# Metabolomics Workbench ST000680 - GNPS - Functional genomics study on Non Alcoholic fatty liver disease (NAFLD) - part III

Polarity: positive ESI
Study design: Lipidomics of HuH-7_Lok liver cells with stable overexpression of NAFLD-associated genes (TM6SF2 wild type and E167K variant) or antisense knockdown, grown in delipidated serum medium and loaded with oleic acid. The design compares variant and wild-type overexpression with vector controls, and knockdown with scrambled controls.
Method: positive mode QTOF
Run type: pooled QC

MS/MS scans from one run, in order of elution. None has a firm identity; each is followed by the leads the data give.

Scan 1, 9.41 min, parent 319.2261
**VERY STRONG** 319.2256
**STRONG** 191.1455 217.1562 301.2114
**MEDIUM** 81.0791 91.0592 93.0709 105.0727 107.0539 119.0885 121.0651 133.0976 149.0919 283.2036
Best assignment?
The ion is C20H31O3+.

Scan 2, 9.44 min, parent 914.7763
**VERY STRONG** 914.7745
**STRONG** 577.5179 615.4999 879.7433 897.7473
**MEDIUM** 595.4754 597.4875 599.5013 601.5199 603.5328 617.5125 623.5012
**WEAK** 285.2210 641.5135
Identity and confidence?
Ion formula probably C57H104NO7+.
Fragment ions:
285.2210 C20H29O+
577.5179 C37H69O4+
597.4875 C39H65O4+
599.5013 C39H67O4+
601.5199 C39H69O4+
603.5328 C39H71O4+
615.4999 C39H67O5+
617.5125 C39H69O5+
641.5135 C41H69O5+
879.7433 C57H99O6+
914.7745 C57H104NO7+ (precursor)

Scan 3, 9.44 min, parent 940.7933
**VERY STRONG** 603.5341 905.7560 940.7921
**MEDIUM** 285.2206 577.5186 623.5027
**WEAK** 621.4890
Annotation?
Ion formula probably C59H106NO7+.
Fragment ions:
285.2206 C20H29O+
577.5186 C37H69O4+
603.5341 C39H71O4+
623.5027 C41H67O4+
905.7560 C59H101O6+
940.7921 C59H106NO7+ (precursor)

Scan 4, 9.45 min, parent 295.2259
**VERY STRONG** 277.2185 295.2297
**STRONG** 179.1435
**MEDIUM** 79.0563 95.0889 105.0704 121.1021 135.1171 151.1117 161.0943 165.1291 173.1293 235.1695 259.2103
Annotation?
Low-mass fragments fit 135.1171 C10H15+, 105.0704 C8H9+. No formula scored well. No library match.

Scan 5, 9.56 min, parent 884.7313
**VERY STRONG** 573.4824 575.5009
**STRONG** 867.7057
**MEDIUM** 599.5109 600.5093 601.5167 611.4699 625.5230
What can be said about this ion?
Ion formula probably C55H98NO7+.
Fragment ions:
575.5009 C37H67O4+
601.5167 C39H69O4+
611.4699 C39H63O5+
867.7057 C55H95O7+

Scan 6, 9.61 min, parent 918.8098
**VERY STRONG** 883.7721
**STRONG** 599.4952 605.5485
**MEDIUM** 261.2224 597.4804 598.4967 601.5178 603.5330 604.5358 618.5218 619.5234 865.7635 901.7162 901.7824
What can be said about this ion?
Ion formula probably C57H108NO7+.
Fragment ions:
261.2224 C18H29O+
601.5178 C39H69O4+
603.5330 C39H71O4+
605.5485 C39H73O4+
865.7635 C57H101O5+
883.7721 C57H103O6+
901.7824 C57H105O7+

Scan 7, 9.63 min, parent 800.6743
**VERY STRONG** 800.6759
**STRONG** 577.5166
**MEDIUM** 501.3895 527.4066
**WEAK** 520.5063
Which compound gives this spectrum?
Ion formula probably C50H90NO6+.
Fragment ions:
527.4066 C34H55O4+
577.5166 C37H69O4+
800.6759 C50H90NO6+ (precursor)

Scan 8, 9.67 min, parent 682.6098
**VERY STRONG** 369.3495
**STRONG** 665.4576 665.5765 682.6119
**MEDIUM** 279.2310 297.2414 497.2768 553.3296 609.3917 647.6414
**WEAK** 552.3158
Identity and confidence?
Likely the lipid CE 18:2;O (C45H76O3, [M+NH4]+). This scan alone may not settle the call. Estimated probability 0.78.
Fragment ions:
279.2310 C18H31O2+
297.2414 C18H33O3+
369.3495 C27H45+
682.6119 C45H80NO3+ (precursor)

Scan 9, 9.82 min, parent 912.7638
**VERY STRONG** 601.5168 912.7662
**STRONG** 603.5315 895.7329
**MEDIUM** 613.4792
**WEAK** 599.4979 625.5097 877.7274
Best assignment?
Ion formula probably C57H102NO7+.
Fragment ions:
601.5168 C39H69O4+
603.5315 C39H71O4+
613.4792 C39H65O5+
912.7662 C57H102NO7+ (precursor)

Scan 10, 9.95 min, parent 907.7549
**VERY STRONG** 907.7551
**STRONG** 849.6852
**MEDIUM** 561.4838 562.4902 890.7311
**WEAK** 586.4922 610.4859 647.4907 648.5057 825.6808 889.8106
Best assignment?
Ion formula probably C58H100NO6+. Class: Glycerolipids. The selected precursor is its M+1 isotope peak. Estimated probability 0.83.

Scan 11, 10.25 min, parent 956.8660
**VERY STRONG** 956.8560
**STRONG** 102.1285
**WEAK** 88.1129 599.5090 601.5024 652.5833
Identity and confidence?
Ion formula probably C61H114NO6+. Class: Glycerolipids. This scan alone may not settle the call. Estimated probability 0.78.

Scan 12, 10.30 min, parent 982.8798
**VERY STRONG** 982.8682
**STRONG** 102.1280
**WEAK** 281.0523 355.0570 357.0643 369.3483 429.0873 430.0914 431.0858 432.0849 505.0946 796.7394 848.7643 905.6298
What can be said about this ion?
Ion formula probably C63H116NO6+. This scan alone may not settle the call. Estimated probability 0.78.

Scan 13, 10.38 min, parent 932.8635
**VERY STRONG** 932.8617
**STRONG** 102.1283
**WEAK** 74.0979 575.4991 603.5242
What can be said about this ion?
Ion formula probably C59H114NO6+. This scan alone may not settle the call. Estimated probability 0.79.

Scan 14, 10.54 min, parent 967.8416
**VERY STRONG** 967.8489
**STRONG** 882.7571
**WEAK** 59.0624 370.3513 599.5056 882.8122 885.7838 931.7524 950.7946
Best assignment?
The ion is C61H111N2O6+. This ion alone may not settle the call.

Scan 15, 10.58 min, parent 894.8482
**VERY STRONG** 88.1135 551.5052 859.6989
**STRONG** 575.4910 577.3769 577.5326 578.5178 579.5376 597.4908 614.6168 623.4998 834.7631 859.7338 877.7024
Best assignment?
Ion formula probably C56H112NO6+.

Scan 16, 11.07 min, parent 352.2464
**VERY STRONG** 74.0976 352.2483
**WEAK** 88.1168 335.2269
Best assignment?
Ion formula probably C20H34NO4+. This scan alone may not settle the call.

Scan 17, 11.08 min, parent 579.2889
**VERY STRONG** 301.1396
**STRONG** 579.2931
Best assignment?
Ion formula probably C32H44NaO8+. This scan alone may not settle the call. Estimated probability 0.79.
Fragment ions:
301.1396 C16H22NaO4+
579.2931 C32H44NaO8+ (precursor)

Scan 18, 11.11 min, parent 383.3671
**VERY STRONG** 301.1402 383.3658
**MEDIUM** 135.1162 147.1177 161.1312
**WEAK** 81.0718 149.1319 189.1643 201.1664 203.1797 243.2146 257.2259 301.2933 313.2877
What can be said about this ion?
Ion formula probably C28H47+. This scan alone may not settle the call.

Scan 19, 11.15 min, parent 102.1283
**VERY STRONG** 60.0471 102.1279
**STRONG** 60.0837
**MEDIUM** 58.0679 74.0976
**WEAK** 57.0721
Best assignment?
Ion formula probably C6H16N+.

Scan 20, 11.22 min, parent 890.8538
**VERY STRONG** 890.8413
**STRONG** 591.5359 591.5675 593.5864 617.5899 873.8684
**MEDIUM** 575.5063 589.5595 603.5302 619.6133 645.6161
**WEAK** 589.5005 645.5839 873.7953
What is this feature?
The ion is C57H112NO5+. Class: Glycerolipids. This scan alone may not settle the call. Estimated probability 0.91.
Fragment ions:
591.5359 C38H71O4+
593.5864 C39H77O3+
617.5899 C41H77O3+
645.6161 C43H81O3+

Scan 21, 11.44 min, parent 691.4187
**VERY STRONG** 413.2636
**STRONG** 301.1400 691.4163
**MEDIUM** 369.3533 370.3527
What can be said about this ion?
Ion formula probably C40H60NaO8+. This scan alone may not settle the call.

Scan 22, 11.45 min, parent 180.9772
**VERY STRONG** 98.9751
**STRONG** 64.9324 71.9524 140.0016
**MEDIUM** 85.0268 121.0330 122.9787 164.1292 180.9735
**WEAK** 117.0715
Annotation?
Reads as inorganic or metal-containing ion. This scan alone may not settle the call. Estimated probability 0.75.

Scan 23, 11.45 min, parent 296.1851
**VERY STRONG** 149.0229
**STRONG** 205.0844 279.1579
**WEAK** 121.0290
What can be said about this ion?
[M+NH4]+ of C16H22O4; probably Dibutyl phthalate, CCCCOC(=O)c1ccccc1C(=O)OCCCC or a near isomer. Class: Benzene and substituted derivatives. Estimated probability 0.90.
Fragment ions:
149.0229 C8H5O3+
279.1579 C16H23O4+
Candidates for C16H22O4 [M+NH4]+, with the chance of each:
0.45 Dibutyl phthalate, CCCCOC(=O)c1ccccc1C(=O)OCCCC
0.03 Diisobutyl phthalate, CC(C)COC(=O)c1ccccc1C(=O)OCC(C)C
0.52 something else

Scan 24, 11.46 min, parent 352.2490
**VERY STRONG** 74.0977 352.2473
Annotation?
The ion is C20H34NO4+. This scan alone may not settle the call.

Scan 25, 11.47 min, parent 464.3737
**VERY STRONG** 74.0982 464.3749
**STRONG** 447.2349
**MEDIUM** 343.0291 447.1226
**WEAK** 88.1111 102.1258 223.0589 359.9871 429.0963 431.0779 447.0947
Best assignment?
Ion formula probably C28H50NO4+. This scan alone may not settle the call.

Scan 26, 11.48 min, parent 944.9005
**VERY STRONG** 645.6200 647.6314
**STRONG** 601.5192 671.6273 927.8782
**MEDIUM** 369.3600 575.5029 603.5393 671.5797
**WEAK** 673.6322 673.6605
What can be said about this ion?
Ion formula probably C61H118NO5+.
Fragment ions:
575.5029 C37H67O4+
645.6200 C43H81O3+
647.6314 C43H83O3+
927.8782 C61H115O5+

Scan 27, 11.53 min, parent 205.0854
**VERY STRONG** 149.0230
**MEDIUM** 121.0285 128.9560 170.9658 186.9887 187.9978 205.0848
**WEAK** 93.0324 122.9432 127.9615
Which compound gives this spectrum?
[M+H-H2O]+ of C12H14O4; probably Monobutyl phthalate, CCCCOC(=O)c1ccccc1C(=O)O or a near isomer. Class: Benzene and substituted derivatives. Estimated probability 0.83.
Fragment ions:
121.0285 C7H5O2+
149.0230 C8H5O3+
205.0848 C12H13O3+ (precursor)
Candidates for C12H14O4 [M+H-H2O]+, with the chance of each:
0.39 Monobutyl phthalate, CCCCOC(=O)c1ccccc1C(=O)O
0.61 something else

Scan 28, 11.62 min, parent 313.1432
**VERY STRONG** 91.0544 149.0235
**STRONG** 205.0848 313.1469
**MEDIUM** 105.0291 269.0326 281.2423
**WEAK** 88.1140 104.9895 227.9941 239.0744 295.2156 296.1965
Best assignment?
Ranked ion formulas (unconfirmed): C19H21O4+ (43% of fragment height). The first would be C19H20O4 as [M+H]+. Under C19H21O4+: fragments: 205.0848 C12H13O3+, 149.0235 C8H5O3+, 91.0544 C7H7+. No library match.

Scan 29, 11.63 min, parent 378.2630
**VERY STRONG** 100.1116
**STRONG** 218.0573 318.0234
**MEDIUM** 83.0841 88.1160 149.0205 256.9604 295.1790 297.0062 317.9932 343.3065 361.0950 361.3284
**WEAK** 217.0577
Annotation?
Ion formula probably C22H36NO4+. Estimated probability 0.76.
Fragment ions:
100.1116 C6H14N+

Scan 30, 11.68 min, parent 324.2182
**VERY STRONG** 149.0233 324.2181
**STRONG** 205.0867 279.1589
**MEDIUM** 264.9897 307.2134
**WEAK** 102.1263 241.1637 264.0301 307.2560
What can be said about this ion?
Ion formula probably C18H30NO4+. This scan alone may not settle the call. Estimated probability 0.84.
Fragment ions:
149.0233 C8H5O3+
279.1589 C16H23O4+
324.2181 C18H30NO4+ (precursor)
